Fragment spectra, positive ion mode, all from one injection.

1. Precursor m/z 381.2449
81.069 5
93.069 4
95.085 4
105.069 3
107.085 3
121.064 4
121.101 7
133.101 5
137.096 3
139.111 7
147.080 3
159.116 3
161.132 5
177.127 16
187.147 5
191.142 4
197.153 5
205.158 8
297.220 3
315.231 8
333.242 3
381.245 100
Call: Neutral losses: CH4S to 333.242. Candidate ion formulas, none certain: C22H37O3S+ 0.75. Assuming C22H37O3S+: assigned ions: 333.242 C21H33O3+, 315.231 C21H31O2+, 297.220 C21H29O+, 205.158 C14H21O+, 197.153 C12H21O2+, 191.142 C13H19O+, 187.147 C14H19+, 177.127 C12H17O+, 161.132 C12H17+, 159.116 C12H15+, 147.080 C10H11O+, 139.111 C9H15O+, 137.096 C9H13O+, 133.101 C10H13+, 121.101 C9H13+, 121.064 C8H9O+, 107.085 C8H11+, 105.069 C8H9+, 95.085 C7H11+, 93.069 C7H9+, 81.069 C6H9+. Observed at 7.0 min.

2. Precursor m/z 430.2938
83.049 6 C5H7O+
93.069 6 C7H9+
95.049 8 C6H7O+
96.080 38 C6H10N+
107.085 6 C8H11+
109.064 8 C7H9O+
109.101 5 C8H13+
112.075 32 C6H10NO+
119.085 4 C9H11+
121.064 8 C8H9O+
121.101 6 C9H13+
124.075 5 C7H10NO+
126.091 7 C7H12NO+
133.041 7
135.080 5 C9H11O+
138.127 16 C9H16N+
142.086 8 C7H12NO2+
302.247 15 C20H32NO+
336.257 5
398.203 6
412.288 7
430.296 100 C26H40NO4+ precursor
Call: Best ion formula, uncertain: C26H40NO4+. Observed at 7.0 min.

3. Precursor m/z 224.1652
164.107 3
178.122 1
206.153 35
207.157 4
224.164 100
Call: Neutral losses: H2O to 206.153. Small ions: 164.107 C10H14NO+. Observed at 7.1 min.

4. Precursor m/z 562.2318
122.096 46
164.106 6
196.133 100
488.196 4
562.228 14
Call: Small ions: 164.106 C10H14NO+, 122.096 C8H12N+. Candidate ion formulas, none certain: C21H40NO16+ 0.38. Observed at 7.1 min.

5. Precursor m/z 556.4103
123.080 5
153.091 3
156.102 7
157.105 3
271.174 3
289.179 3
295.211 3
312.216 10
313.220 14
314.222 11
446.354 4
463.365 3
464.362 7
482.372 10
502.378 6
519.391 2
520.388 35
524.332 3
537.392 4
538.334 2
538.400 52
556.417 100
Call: Best ion formula, uncertain: C31H56NO7+. What was isolated is the M+2 isotope of that ion. Observed at 7.2 min.

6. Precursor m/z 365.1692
141.089 2
146.981 27 C2H5NaO4P+
164.992 6 C2H7NaO5P+
203.044 4 C6H13NaO4P+
221.054 3 C6H15NaO5P+
247.070 20 C8H17NaO5P+
248.074 2
265.081 57 C8H19NaO6P+
266.084 4
321.143 6 C12H27NaO6P+ loss of C2H4O
327.177 3
365.168 100 C14H31NaO7P+ precursor
Call: Likely bis(2-butoxyethyl) 2-hydroxyethyl phosphate, CCCCOCCOP(=O)(OCCO)OCCOCCCC (C14H31O7P, [M+Na]+). Observed at 7.3 min.
Possible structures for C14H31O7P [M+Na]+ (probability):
bis(2-butoxyethyl) 2-hydroxyethyl phosphate, CCCCOCCOP(=O)(OCCO)OCCOCCCC 0.74
not listed 0.26

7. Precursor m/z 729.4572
693.436 3
711.444 18 C42H63O9+ loss of H2O
729.456 100 C42H65O10+ precursor
Call: Best ion formula, uncertain: C42H65O10+. This scan alone may not settle the call. Observed at 7.3 min.

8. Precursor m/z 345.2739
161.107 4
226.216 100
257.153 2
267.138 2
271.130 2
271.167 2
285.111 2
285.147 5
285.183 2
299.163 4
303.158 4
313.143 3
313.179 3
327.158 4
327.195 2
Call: Candidate ion formulas, none certain: C18H37N2O4+ 0.08. Observed at 7.3 min.

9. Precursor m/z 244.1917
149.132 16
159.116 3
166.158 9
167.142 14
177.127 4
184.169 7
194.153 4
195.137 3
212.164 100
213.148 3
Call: Small ions: 167.142 C11H19O+, 166.158 C11H20N+. Observed at 7.4 min.

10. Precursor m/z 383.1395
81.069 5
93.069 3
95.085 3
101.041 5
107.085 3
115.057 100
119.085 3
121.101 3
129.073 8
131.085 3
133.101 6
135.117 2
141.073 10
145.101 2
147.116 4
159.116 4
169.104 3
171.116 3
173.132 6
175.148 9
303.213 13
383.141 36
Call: Small ions: 173.132 C13H17+, 133.101 C10H13+. Observed at 7.4 min.

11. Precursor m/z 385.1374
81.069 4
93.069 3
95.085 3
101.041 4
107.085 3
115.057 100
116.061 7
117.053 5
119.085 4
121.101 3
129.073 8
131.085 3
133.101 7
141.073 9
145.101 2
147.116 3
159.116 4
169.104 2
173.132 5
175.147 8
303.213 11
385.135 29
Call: Small ions: 173.132 C13H17+, 133.101 C10H13+. Candidate ion formulas, none certain: C22H26O2PS+ 0.09. Observed at 7.4 min.

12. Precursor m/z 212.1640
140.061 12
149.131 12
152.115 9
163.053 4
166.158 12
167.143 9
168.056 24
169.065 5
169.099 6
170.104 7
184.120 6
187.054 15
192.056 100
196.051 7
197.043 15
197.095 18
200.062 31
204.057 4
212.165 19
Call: Best ion formula, uncertain: C12H22NO2+. Observed at 7.4 min.

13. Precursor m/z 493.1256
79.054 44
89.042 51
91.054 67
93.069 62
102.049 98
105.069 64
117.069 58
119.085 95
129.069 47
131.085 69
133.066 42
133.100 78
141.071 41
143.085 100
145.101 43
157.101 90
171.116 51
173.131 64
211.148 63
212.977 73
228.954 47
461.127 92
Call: Small ions: 173.131 C13H17+, 171.116 C13H15+, 157.101 C12H13+, 145.101 C11H13+, 143.085 C11H11+, 133.100 C10H13+, 131.085 C10H11+, 129.069 C10H9+, 119.085 C9H11+, 117.069 C9H9+, 105.069 C8H9+, 93.069 C7H9+, 91.054 C7H7+, 79.054 C6H7+. Observed at 7.5 min.

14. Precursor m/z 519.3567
475.367 100 C32H47N2O+ loss of CO2
476.370 54
477.373 5
519.357 23 C33H47N2O3+ precursor
Call: Best ion formula, uncertain: C33H47N2O3+. This scan alone may not settle the call. Observed at 7.5 min.

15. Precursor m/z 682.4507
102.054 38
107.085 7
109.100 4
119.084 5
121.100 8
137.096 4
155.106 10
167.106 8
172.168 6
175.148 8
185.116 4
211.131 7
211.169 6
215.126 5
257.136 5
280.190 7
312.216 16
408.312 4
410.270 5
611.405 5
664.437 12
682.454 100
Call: Small ions: 167.106 C10H15O2+, 155.106 C9H15O2+, 137.096 C9H13O+, 109.100 C8H13+, 107.085 C8H11+, 102.054 C4H8NO2+. Observed at 7.5 min.

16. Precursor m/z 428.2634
99.043 56 C5H7O2+
109.064 27 C7H9O+
138.857 14
149.990 17
165.090 100 C10H13O2+
197.116 77 C11H17O3+
240.222 17
254.175 18
266.812 19
268.120 15
350.177 25
377.235 15
401.260 17
410.307 30
Call: Best ion formula, uncertain: C22H38NO7+. Observed at 7.5 min.

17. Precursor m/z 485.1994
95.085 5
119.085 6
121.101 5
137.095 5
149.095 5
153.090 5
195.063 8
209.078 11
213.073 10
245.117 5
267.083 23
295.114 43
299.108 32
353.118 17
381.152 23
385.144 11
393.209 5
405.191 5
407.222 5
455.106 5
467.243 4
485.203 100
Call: Small ions: 153.090 C9H13O2+, 149.095 C10H13O+, 137.095 C9H13O+, 121.101 C9H13+, 119.085 C9H11+, 95.085 C7H11+. Observed at 7.6 min.

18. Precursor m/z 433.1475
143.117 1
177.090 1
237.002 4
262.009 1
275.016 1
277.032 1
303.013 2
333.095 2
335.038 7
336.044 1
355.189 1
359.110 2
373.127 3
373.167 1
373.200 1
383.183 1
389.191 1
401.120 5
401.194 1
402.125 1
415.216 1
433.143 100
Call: Neutral losses: CH4O to 401.120. Small ions: 143.117 C7H15N2O+. Observed at 7.6 min.

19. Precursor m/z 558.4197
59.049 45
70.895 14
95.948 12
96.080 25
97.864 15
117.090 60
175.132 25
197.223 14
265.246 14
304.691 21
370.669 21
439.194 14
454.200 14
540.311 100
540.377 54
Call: Best ion formula, uncertain: C27H60NO10+. This scan alone may not settle the call. Observed at 7.6 min.

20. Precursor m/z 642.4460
77.025 5
98.096 8 C6H12N+
122.095 8 C8H12N+
124.075 5 C7H10NO+
124.111 10 C8H14N+
144.101 5 C7H14NO2+
148.111 10 C10H14N+
150.126 13
154.071 5 C4H12NO5+
162.126 10
164.143 33 C11H18N+
166.122 50 C10H16NO+
168.137 12 C10H18NO+
208.132 7 C12H18NO2+
272.200 32 C18H26NO+
290.210 26 C18H28NO2+
318.206 15 C19H28NO3+
527.346 5 C31H47N2O5+
606.425 37 C37H56N3O4+ loss of 2 H2O
624.435 100 C37H58N3O5+ loss of H2O
639.706 5
642.448 82 C37H60N3O6+ precursor
Call: Best ion formula, uncertain: C37H60N3O6+. Observed at 7.6 min.

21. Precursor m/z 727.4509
67.097 1
155.062 1
157.086 1 C8H13O3+
174.002 1 C5H4NO6+
226.203 2
383.656 1
427.301 2 C19H43N2O8+
438.274 1
489.473 1
691.444 2
708.455 3
709.440 14 C41H61N2O8+ loss of H2O
710.456 3
727.451 100 C41H63N2O9+ precursor
Call: Ion C41H63N2O9+, likely [M+H]+ of C41H62N2O9; structure open. This scan alone may not settle the call. Observed at 7.7 min.

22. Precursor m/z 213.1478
75.043 15
121.101 15 C9H13+ loss of C3H8O3
125.059 11 C7H9O2+ loss of C5H12O
127.074 9 C7H11O2+ loss of C5H10O
135.116 8 C10H15+ loss of C2H6O3
139.075 13 C8H11O2+ loss of C4H10O
139.111 25 C9H15O+ loss of C3H6O2
149.132 8 C11H17+ loss of CH2O2 + H2O
153.090 8 C9H13O2+ loss of C3H8O
153.127 11 C10H17O+ loss of C2H4O2
157.101 22
167.142 8 C11H19O+ loss of CH2O2
171.079 11
171.116 20
177.127 8 C12H17O+ loss of 2 H2O
181.121 15 C11H17O2+ loss of CH4O
185.095 31
185.132 18
195.117 8
195.137 100 C12H19O2+ loss of H2O
198.103 8
213.148 66 C12H21O3+ precursor
Call: Ion C12H21O3+, likely [M+H]+ of C12H20O3; structure open. This scan alone may not settle the call. Observed at 7.8 min.

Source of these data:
Acquired on: Q Exactive
Sample: run type: standard
Study: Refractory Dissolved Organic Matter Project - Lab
